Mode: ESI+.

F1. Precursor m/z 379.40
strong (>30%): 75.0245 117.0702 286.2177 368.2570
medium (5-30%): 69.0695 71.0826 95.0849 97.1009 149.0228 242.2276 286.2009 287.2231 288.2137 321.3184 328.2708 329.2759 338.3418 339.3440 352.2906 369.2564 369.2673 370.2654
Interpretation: By mass alone: 117.0702 C9H9+, 97.1009 C7H13+, 69.0695 C5H9+. tR 15.2 min.

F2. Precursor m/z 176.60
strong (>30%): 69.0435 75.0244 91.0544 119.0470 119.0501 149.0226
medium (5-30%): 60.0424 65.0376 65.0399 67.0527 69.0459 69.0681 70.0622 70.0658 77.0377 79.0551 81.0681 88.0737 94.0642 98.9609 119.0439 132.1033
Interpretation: Unknown. tR 15.2 min.

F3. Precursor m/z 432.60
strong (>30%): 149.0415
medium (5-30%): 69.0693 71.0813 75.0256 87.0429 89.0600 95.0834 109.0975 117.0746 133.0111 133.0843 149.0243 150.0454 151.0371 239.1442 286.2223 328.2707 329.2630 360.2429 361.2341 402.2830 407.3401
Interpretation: By mass alone: 89.0600 C4H9O2+. tR 15.2 min.

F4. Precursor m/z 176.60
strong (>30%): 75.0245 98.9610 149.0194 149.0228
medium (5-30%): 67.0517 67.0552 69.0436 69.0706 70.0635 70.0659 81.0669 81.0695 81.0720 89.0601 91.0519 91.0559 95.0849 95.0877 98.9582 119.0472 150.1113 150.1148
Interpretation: No annotation. tR 15.2 min.

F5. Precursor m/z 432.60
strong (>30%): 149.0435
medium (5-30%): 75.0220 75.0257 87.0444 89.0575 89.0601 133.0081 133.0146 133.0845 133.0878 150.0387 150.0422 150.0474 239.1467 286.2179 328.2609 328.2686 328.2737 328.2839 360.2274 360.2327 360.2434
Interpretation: By mass alone: 89.0601 C4H9O2+, 87.0444 C4H7O2+. tR 15.2 min.

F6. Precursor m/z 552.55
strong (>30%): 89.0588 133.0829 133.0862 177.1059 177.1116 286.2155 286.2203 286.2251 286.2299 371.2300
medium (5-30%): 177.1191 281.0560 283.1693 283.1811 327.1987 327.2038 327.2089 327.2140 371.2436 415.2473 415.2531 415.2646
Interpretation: By mass alone: 133.0862 C6H13O3+. tR 15.2 min.

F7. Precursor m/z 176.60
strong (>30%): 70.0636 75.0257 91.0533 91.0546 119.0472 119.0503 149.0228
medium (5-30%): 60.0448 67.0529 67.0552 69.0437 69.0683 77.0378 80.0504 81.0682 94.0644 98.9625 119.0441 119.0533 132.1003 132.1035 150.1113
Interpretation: Unknown. tR 15.2 min.

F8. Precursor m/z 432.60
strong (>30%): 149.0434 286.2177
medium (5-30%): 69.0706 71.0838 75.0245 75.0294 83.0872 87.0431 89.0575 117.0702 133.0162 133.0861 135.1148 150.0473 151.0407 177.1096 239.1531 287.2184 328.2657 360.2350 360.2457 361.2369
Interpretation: By mass alone: 133.0861 C6H13O3+, 117.0702 C9H9+. tR 15.2 min.

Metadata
Study organism: Water
Sample: method: in-house method, reversed-phase LC-HRMS; material: river water passive sampler extract
